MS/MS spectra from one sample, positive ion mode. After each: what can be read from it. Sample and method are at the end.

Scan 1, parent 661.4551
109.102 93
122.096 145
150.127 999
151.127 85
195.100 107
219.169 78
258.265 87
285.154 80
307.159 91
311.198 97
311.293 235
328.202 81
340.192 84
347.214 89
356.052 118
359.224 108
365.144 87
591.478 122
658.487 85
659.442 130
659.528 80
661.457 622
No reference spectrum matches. No confident formula. Small ions: 109.102 C8H13+. RT 13.9 min.

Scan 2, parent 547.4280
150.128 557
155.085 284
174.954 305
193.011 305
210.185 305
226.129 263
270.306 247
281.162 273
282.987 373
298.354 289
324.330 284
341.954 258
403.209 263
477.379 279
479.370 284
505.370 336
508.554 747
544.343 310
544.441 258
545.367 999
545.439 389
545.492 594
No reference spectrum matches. No confident formula. Small ions: 150.128 C10H16N+. RT 14.0 min.

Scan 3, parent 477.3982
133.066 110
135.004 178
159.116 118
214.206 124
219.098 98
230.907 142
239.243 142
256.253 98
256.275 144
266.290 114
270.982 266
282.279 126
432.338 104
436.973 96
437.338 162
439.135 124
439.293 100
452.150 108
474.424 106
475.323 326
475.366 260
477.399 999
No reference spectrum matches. No confident formula. Neutral losses: C2H7N to 432.338. RT 13.6 min.

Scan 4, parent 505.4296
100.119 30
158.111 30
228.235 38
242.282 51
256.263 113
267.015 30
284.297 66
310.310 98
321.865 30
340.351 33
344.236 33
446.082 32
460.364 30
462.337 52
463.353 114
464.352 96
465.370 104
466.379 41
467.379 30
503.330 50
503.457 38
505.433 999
Tentative composition C29H58N2NaO3+. This scan alone may not settle the call. RT 14.2 min.

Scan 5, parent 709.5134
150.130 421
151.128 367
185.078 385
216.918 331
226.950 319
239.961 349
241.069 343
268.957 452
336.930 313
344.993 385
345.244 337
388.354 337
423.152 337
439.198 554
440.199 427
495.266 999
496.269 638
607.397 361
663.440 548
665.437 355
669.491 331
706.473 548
Tentative composition C39H75NaO7P+. This ion alone may not settle the call. RT 13.7 min.

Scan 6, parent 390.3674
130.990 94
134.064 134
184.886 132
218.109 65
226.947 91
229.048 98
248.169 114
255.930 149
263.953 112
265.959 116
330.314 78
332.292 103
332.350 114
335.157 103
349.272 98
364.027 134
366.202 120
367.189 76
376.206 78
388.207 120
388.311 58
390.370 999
Tentative composition C24H49NNaO+. This ion alone may not settle the call. RT 14.3 min.

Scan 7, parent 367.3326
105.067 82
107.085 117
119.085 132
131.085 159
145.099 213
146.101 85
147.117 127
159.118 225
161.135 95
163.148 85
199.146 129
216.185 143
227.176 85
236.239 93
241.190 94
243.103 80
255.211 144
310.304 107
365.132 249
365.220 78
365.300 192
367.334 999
Tentative composition C27H43+. This scan alone may not settle the call. RT 12.7 min.

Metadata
Sample origin: Fusobacterium nucleatum
MS platform: maXis
Material: biofilm extract
Project: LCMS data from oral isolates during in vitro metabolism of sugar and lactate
Keywords: oral bacteria
